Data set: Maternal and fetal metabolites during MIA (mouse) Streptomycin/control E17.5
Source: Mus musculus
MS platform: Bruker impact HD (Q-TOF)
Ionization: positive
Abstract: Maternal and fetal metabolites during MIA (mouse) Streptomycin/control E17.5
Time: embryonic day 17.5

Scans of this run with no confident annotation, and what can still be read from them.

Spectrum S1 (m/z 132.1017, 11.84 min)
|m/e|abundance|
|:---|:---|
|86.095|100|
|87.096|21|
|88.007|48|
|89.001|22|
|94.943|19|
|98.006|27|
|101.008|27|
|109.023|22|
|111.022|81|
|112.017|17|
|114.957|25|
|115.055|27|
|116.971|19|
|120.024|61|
Likely formula C6H13NO2 ([M+H]+, ion C6H14NO2+). Much of the strong signal is not assigned to this ion.

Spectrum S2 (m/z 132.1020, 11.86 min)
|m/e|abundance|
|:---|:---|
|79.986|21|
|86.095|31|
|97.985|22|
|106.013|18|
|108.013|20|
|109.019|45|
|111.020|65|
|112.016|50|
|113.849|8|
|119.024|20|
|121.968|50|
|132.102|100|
Composition C6H14NO2+; not identified further. A better scan would help confirm this. Much of the strong signal is not assigned to this ion.

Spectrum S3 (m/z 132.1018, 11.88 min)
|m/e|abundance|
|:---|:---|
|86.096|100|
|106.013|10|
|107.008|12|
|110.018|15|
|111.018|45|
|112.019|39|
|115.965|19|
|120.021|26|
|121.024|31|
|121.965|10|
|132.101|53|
Tentatively Leucine, CC(C)CC(N)C(=O)O or a related isomer (C6H13NO2, [M+H]+). Much of the strong signal is not assigned to this ion.

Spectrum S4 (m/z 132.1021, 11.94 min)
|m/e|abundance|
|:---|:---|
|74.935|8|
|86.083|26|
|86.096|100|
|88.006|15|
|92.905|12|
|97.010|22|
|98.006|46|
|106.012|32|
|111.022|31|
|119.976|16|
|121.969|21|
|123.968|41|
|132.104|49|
Likely formula C6H13NO2 ([M+H]+, ion C6H14NO2+). Much of the strong signal is not assigned to this ion.

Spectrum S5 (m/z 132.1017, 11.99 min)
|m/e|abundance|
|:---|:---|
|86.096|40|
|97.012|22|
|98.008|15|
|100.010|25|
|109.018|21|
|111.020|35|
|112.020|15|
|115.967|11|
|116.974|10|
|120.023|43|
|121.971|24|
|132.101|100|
Composition C6H14NO2+; not identified further. Much of the strong signal is not assigned to this ion.

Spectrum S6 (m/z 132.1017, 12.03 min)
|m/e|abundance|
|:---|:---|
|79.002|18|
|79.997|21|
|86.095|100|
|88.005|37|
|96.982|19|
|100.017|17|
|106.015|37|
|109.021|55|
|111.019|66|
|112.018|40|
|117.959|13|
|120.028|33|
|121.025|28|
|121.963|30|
Composition C6H14NO2+; not identified further. Much of the strong signal is not assigned to this ion.

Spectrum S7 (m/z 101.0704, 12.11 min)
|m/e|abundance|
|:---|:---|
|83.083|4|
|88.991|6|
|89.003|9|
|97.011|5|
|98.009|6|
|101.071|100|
Tentative composition C4H9N2O+.

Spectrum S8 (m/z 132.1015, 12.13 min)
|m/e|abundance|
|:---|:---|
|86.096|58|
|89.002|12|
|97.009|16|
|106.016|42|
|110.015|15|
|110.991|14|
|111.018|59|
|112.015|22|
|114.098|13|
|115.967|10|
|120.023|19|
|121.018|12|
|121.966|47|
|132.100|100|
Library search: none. Formula: undetermined. Precursor loses CH2O2 to 86.096.
